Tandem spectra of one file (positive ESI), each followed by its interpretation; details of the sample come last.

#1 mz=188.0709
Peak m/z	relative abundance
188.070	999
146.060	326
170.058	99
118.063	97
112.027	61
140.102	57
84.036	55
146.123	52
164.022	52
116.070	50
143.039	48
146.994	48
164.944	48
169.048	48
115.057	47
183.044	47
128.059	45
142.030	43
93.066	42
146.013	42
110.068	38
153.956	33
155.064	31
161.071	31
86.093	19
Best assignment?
Composition C11H10NO2+; not identified further. Eluted at 116 s.

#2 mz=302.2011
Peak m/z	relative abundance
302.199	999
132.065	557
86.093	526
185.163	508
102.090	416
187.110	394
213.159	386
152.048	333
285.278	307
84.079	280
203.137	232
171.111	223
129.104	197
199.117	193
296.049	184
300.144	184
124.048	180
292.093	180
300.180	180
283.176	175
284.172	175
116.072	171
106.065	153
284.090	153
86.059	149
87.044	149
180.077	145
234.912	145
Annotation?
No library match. Formula: undetermined. Fragments with one fitting formula: 87.044 C4H7O2+, 86.059 C4H8NO+. Eluted at 115 s.

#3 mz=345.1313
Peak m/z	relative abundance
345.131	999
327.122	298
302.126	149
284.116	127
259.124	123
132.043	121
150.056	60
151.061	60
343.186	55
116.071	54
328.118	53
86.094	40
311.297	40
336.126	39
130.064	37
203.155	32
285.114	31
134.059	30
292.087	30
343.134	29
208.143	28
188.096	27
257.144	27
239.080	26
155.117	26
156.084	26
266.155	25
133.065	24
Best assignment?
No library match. Formula: undetermined. Mass differences fit H2O to 327.122, HNCO to 302.126. Fragments with one fitting formula: 116.071 C5H10NO2+. Eluted at 117 s.

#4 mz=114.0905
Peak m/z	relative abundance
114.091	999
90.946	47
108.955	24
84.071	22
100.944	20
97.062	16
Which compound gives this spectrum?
Composition C6H12NO+; not identified further. This scan alone may not settle the call. Eluted at 118 s.

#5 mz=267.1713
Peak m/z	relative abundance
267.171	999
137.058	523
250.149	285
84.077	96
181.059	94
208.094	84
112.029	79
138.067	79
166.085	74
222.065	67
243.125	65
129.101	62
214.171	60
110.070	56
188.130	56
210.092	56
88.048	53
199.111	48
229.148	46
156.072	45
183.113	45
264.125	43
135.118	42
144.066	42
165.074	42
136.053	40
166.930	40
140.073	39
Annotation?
Composition C14H23N2O3+; not identified further. This scan alone may not settle the call. Eluted at 117 s.
Ranked candidates for C14H22N2O3 [M+H]+: COc1cc(CCC(=O)NCCCCN)ccc1O: 0.11 | none of these: 0.89

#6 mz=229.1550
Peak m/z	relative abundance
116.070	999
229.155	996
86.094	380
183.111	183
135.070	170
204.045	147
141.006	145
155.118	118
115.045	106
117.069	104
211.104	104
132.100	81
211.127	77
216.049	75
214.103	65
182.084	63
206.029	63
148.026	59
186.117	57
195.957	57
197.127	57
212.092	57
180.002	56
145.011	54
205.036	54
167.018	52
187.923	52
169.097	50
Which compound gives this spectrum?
Likely formula C11H20N2O3 ([M+H]+, ion C11H21N2O3+). Eluted at 116 s.

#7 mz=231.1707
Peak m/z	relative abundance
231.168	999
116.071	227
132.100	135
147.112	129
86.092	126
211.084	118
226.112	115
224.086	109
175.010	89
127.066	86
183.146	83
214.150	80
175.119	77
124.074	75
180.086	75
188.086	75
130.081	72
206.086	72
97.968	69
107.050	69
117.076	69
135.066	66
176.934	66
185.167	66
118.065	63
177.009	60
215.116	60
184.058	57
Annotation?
Fragments: 147.112 C6H15N2O2+, 132.100 C6H14NO2+, 116.071 C5H10NO2+, 107.050 C7H7O+. Tentative composition C11H23N2O3+. Eluted at 115 s.

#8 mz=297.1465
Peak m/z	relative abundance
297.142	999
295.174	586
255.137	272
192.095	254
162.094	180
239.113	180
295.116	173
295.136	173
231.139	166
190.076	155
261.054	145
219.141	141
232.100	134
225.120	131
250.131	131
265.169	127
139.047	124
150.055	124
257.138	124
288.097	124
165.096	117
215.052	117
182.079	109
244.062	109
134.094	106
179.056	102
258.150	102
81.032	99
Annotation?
Tentative composition C14H21N2O5+. This scan alone may not settle the call. Much of the strong signal is not assigned to this ion. Eluted at 114 s.

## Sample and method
Source: Mus musculus
Instrument: maXis
Run details: health: NASH, adenomas, no IgA; method: reverse phase C18, ESI positive, maXis Impact HD; strain: C57Bl/6; time: 11 months; treatment: normal chow diet; material: feces; extract: ethanol-water (9:1); antibiotics: none; genotype: Iga knockout
Study: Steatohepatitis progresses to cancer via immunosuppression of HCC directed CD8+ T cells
